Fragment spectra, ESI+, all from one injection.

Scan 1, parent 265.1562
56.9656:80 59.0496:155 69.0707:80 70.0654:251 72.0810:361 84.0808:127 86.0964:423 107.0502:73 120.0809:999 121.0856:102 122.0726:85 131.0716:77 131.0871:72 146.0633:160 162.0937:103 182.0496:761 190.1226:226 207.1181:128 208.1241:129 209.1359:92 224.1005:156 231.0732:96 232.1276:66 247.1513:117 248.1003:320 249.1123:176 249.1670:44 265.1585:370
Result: [M+H]+ of C14H20N2O3; a weak lead is Valylphenylalanine, CC(C)C(N)C(=O)NC(Cc1ccccc1)C(=O)O or something close to it. Likely class: Carboxylic acids and derivatives. This scan alone may not settle the call. Confidence 0.63. RT 2.5 min.
Peaks: 59.0496 C3H7O+; 69.0707 C5H9+; 70.0654 C4H8N+; 72.0810 C4H10N+; 84.0808 C5H10N+; 86.0964 C5H12N+; 107.0502 C7H7O+; 120.0809 C8H10N+; 190.1226 C12H16NO+ (loss of C2H5NO2)
Possible structures for C14H20N2O3 [M+H]+ (probability): Valylphenylalanine, CC(C)C(N)C(=O)NC(Cc1ccccc1)C(=O)O: 0.63; none of these: 0.37

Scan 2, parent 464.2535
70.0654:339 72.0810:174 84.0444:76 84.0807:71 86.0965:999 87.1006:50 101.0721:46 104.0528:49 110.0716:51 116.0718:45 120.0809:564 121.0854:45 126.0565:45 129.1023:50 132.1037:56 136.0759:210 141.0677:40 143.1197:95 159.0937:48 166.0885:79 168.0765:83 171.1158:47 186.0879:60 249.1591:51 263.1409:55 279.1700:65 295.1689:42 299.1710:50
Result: Small ions: 120.0809 C8H10N+, 86.0965 C5H12N+, 84.0807 C5H10N+, 84.0444 C4H6NO+, 72.0810 C4H10N+, 70.0654 C4H8N+. Commonly read as 120.0809 (phenylalanine immonium), 86.0965 (leucine or isoleucine immonium), 70.0654 (proline immonium), though other structures fit. Candidate ion formulas, none certain: C27H34N3O4+ (score 0.20, explains 78%). RT 2.5 min.

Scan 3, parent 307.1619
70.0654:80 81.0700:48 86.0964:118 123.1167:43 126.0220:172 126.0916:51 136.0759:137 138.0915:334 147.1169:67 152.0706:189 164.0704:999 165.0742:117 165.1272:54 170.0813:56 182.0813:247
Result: Ion C16H23N2O4+, likely [M+H]+ of C16H22N2O4; structure open. Confidence 0.75. RT 2.5 min.
Peaks: 70.0654 C4H8N+; 81.0700 C6H9+; 86.0964 C5H12N+; 123.1167 C9H15+; 126.0916 C7H12NO+; 136.0759 C8H10NO+; 138.0915 C8H12NO+; 147.1169 C11H15+; 152.0706 C8H10NO2+; 164.0704 C9H10NO2+; 165.1272 C11H17O+; 170.0813 C8H12NO3+; 182.0813 C9H12NO3+

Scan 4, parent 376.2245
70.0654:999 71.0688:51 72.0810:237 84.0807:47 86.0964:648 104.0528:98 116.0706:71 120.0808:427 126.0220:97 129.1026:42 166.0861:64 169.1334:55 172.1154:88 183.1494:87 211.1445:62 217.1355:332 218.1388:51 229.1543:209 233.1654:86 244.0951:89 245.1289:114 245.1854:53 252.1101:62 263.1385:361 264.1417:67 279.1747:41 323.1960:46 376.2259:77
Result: Ion C20H30N3O4+, likely [M+H]+ of C20H29N3O4; structure open. Confidence 0.75. RT 2.6 min.
Peaks: 70.0654 C4H8N+; 72.0810 C4H10N+; 84.0807 C5H10N+; 86.0964 C5H12N+; 116.0706 C5H10NO2+; 120.0808 C8H10N+; 129.1026 C6H13N2O+; 166.0861 C9H12NO2+; 169.1334 C9H17N2O+; 183.1494 C10H19N2O+; 211.1445 C11H19N2O2+; 229.1543 C11H21N2O3+; 233.1654 C14H21N2O+; 244.0951 C14H14NO3+; 245.1289 C14H17N2O2+; 245.1854 C12H25N2O3+; 263.1385 C14H19N2O3+; 323.1960 C17H27N2O4+ (loss of C3H3N); 376.2259 C20H30N3O4+ (precursor)

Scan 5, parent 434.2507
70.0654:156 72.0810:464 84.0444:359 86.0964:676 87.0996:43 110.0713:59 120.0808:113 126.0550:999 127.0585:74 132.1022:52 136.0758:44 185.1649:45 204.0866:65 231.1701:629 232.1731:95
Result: Ion C19H36N3O8+, likely [M+H]+ of C19H35N3O8; structure open. Confidence 0.88. RT 2.6 min.
Peaks: 70.0654 C4H8N+; 72.0810 C4H10N+; 84.0444 C4H6NO+; 86.0964 C5H12N+; 110.0713 C5H8N3+; 120.0808 C8H10N+; 126.0550 C6H8NO2+; 132.1022 C6H14NO2+; 136.0758 C8H10NO+; 185.1649 C10H21N2O+; 204.0866 C8H14NO5+; 231.1701 C11H23N2O3+

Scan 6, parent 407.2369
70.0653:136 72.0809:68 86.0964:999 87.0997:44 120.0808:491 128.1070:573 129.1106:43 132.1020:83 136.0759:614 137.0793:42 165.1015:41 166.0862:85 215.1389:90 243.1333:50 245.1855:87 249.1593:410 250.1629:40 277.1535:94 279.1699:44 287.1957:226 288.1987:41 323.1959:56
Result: Small ions: 120.0808 C8H10N+, 86.0964 C5H12N+, 72.0809 C4H10N+, 70.0653 C4H8N+. Commonly read as 120.0808 (phenylalanine immonium), 86.0964 (leucine or isoleucine immonium), though other structures fit. RT 2.6 min.

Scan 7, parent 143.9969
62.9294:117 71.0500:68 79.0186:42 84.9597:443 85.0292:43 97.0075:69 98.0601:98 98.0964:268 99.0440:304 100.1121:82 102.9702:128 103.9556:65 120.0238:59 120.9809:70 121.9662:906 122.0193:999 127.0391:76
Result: Reads as inorganic or metal-containing ion. This scan alone may not settle the call. Confidence 0.77. RT 2.6 min.

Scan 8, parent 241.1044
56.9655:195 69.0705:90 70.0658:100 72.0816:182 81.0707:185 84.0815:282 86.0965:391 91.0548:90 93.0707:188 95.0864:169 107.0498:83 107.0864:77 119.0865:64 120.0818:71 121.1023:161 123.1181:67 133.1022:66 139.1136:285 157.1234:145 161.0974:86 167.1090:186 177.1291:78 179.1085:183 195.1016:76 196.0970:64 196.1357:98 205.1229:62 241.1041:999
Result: Small ions: 157.1234 C9H17O2+, 95.0864 C7H11+, 91.0548 C7H7+, 86.0965 C5H12N+, 81.0707 C6H9+, 69.0705 C5H9+. Commonly read as 91.0548 (benzyl or tropylium), 86.0965 (leucine or isoleucine immonium), though other structures fit. RT 2.6 min.

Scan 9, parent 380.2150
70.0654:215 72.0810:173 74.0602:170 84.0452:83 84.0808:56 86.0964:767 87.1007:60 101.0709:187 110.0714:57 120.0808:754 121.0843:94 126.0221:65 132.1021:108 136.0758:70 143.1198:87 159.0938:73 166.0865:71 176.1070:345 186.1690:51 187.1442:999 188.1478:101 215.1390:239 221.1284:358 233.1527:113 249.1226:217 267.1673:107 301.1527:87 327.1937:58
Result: Ion C19H30N3O5+, likely [M+H]+ of C19H29N3O5; structure open. Likely class: Polypeptides. Confidence 0.95. RT 2.6 min.
Peaks: 70.0654 C4H8N+; 72.0810 C4H10N+; 74.0602 C3H8NO+; 84.0452 C4H6NO+; 84.0808 C5H10N+; 86.0964 C5H12N+; 101.0709 C4H9N2O+; 110.0714 C5H8N3+; 120.0808 C8H10N+; 132.1021 C6H14NO2+; 136.0758 C8H10NO+; 166.0865 C9H12NO2+; 176.1070 C11H14NO+; 187.1442 C9H19N2O2+; 215.1390 C10H19N2O3+; 221.1284 C12H17N2O2+; 233.1527 C15H21O2+; 249.1226 C13H17N2O3+; 301.1527 C17H21N2O3+ (loss of C2H9NO2)
Possible structures for C19H29N3O5 [M+H]+ (probability): Thr-Phe-Ile, CCC(C)C(NC(=O)C(Cc1ccccc1)NC(=O)C(N)C(C)O)C(=O)O: 0.16; Thr-Phe-Leu, CC(C)CC(NC(=O)C(Cc1ccccc1)NC(=O)C(N)C(C)O)C(=O)O: 0.05; none of these: 0.79

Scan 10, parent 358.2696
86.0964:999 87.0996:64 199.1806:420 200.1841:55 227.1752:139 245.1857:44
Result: Ion C18H36N3O4+, likely [M+H]+ of C18H35N3O4; structure open. Confidence 0.99. RT 2.6 min.
Peaks: 86.0964 C5H12N+; 199.1806 C11H23N2O+; 227.1752 C12H23N2O2+; 245.1857 C12H25N2O3+
Possible structures for C18H35N3O4 [M+H]+ (probability): Leu-leu-leu, CC(C)CC(N)C(=O)NC(CC(C)C)C(=O)NC(CC(C)C)C(=O)O: 0.15; Ile-Ile-Ile, CCC(C)C(N)C(=O)NC(C(=O)NC(C(=O)O)C(C)CC)C(C)CC: 0.04; none of these: 0.81

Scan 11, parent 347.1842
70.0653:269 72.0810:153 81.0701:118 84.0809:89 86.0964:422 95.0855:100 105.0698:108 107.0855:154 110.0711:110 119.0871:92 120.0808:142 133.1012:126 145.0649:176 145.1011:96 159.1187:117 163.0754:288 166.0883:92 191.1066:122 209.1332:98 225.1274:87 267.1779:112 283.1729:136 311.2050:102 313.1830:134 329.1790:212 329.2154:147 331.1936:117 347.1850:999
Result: Small ions: 145.1011 C11H13+, 133.1012 C10H13+, 120.0808 C8H10N+, 107.0855 C8H11+, 105.0698 C8H9+, 95.0855 C7H11+, 86.0964 C5H12N+, 84.0809 C5H10N+, 81.0701 C6H9+, 72.0810 C4H10N+, 70.0653 C4H8N+. Commonly read as 120.0808 (phenylalanine immonium), 86.0964 (leucine or isoleucine immonium), 84.0809 (lysine or pipecolate immonium), though other structures fit. RT 2.6 min.

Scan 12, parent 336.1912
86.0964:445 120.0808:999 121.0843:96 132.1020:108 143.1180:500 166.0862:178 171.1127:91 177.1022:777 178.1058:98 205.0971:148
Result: [M+H]+ of C17H25N3O4; a weak lead is Gly-Leu-Phe, CC(C)CC(NC(=O)CN)C(=O)NC(Cc1ccccc1)C(=O)O or something close to it. Likely class: Carboxylic acids and derivatives. Confidence 0.52. RT 2.6 min.
Peaks: 86.0964 C5H12N+; 120.0808 C8H10N+; 132.1020 C6H14NO2+; 143.1180 C7H15N2O+; 166.0862 C9H12NO2+; 171.1127 C8H15N2O2+; 177.1022 C10H13N2O+; 205.0971 C11H13N2O2+
Possible structures for C17H25N3O4 [M+H]+ (probability): Gly-Leu-Phe, CC(C)CC(NC(=O)CN)C(=O)NC(Cc1ccccc1)C(=O)O: 0.29; Gly-Phe-Leu, CC(C)CC(NC(=O)C(Cc1ccccc1)NC(=O)CN)C(=O)O: 0.05; Gly-Phe-Ile, CCC(C)C(NC(=O)C(Cc1ccccc1)NC(=O)CN)C(=O)O: 0.05; Gly-Ile-Phe, CCC(C)C(NC(=O)CN)C(=O)NC(Cc1ccccc1)C(=O)O: 0.05; none of these: 0.56

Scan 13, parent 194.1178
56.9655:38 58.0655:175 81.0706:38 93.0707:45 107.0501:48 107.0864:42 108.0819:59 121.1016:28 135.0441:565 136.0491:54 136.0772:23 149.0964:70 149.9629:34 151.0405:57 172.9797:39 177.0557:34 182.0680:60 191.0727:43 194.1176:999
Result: Ion C11H16NO2+, likely [M+H]+ of C11H15NO2; structure open. Confidence 0.87. RT 2.6 min.
Peaks: 58.0655 C3H8N+; 81.0706 C6H9+; 93.0707 C7H9+; 107.0501 C7H7O+ (loss of C4H9NO); 107.0864 C8H11+ (loss of C3H5NO2); 108.0819 C7H10N+ (loss of C4H6O2); 121.1016 C9H13+ (loss of C2H3NO2); 135.0441 C8H7O2+ (loss of C3H9N); 149.0964 C10H13O+ (loss of CH3NO); 194.1176 C11H16NO2+ (precursor)

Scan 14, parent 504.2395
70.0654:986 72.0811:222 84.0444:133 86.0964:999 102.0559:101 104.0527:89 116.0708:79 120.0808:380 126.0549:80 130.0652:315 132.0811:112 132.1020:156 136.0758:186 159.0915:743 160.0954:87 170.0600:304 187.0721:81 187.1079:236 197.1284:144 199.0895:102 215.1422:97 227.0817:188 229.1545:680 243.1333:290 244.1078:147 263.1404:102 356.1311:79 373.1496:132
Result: Small ions: 159.0915 C10H11N2+, 132.0811 C9H10N+, 130.0652 C9H8N+, 120.0808 C8H10N+, 116.0708 C5H10NO2+, 102.0559 C4H8NO2+, 86.0964 C5H12N+, 84.0444 C4H6NO+, 72.0811 C4H10N+, 70.0654 C4H8N+. Commonly read as 159.0915 (tryptophan immonium), 130.0652 (indole methylene), 120.0808 (phenylalanine immonium), though other structures fit. Candidate ion formulas, none certain: C18H38N3O13+ (score 0.15, explains 97%). RT 2.6 min.

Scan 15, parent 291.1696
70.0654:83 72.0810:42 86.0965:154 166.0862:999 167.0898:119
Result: Small ions: 86.0965 C5H12N+, 70.0654 C4H8N+. Commonly read as 86.0965 (leucine or isoleucine immonium), though other structures fit. Candidate ion formulas, none certain: C16H23N2O3+ (score 0.38, explains 73%). RT 2.6 min.

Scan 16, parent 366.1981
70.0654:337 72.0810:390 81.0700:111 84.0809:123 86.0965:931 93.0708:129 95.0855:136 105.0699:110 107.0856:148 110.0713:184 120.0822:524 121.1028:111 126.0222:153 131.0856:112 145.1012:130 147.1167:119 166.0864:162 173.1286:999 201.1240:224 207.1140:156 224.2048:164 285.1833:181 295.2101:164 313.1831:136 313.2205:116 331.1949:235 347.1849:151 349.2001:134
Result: Small ions: 147.1167 C11H15+, 145.1012 C11H13+, 131.0856 C10H11+, 107.0856 C8H11+, 105.0699 C8H9+, 95.0855 C7H11+, 93.0708 C7H9+, 86.0965 C5H12N+, 84.0809 C5H10N+, 81.0700 C6H9+, 72.0810 C4H10N+, 70.0654 C4H8N+. Commonly read as 86.0965 (leucine or isoleucine immonium), 70.0654 (proline immonium), though other structures fit. RT 2.6 min.

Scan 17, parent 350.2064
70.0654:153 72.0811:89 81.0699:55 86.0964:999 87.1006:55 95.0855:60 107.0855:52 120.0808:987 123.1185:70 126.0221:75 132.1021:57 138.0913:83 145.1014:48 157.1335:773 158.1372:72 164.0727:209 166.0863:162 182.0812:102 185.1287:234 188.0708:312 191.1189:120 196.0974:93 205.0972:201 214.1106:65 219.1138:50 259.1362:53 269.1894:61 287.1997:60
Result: [M+H]+ of C18H27N3O4; a weak lead is Ala-Leu-Phe, CC(C)CC(NC(=O)C(C)N)C(=O)NC(Cc1ccccc1)C(=O)O or something close to it. Likely class: Polypeptides. Confidence 0.52. RT 2.6 min.
Peaks: 70.0654 C4H8N+; 72.0811 C4H10N+; 81.0699 C6H9+; 86.0964 C5H12N+; 95.0855 C7H11+; 107.0855 C8H11+; 120.0808 C8H10N+; 132.1021 C6H14NO2+; 138.0913 C8H12NO+; 145.1014 C11H13+; 157.1335 C8H17N2O+; 166.0863 C9H12NO2+; 182.0812 C9H12NO3+; 185.1287 C9H17N2O2+; 188.0708 C11H10NO2+; 191.1189 C11H15N2O+; 196.0974 C10H14NO3+; 205.0972 C11H13N2O2+; 219.1138 C12H15N2O2+
Possible structures for C18H27N3O4 [M+H]+ (probability): Ala-Leu-Phe, CC(C)CC(NC(=O)C(C)N)C(=O)NC(Cc1ccccc1)C(=O)O: 0.40; Ala-Ile-Phe, CCC(C)C(NC(=O)C(C)N)C(=O)NC(Cc1ccccc1)C(=O)O: 0.04; Ala-Phe-Leu, CC(C)CC(NC(=O)C(Cc1ccccc1)NC(=O)C(C)N)C(=O)O: 0.03; none of these: 0.53

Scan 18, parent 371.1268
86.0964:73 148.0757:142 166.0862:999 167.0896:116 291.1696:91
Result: Small ions: 86.0964 C5H12N+. Candidate ion formulas, none certain: C16H23N2O6S+ (score 0.35, explains 89%). RT 2.7 min.

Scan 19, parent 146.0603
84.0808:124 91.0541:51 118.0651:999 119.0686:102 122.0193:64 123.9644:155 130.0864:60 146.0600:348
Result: The ion is C9H8NO+. Likely class: Indoles and derivatives. This scan alone may not settle the call. Confidence 0.97. RT 2.7 min.
Peaks: 91.0541 C7H7+ (loss of C2HNO); 118.0651 C8H8N+ (loss of CO); 146.0600 C9H8NO+ (precursor)

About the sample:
Organism or sample type: Mus musculus
Acquired on: Q-Exactive
Preparation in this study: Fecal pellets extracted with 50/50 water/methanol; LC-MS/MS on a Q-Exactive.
Sample metadata: dose: 6 weeks; setting: On counter; genotype: LDLR knockout; medium: high-fat diet; latitude and longitude as deposited: 32.84 N, 117.26 W; treatment: room air control; material: feces; time: collection 5; extract: 50/50 water/methanol; cage: 7
Dataset: Mouse Fecal Metabolites
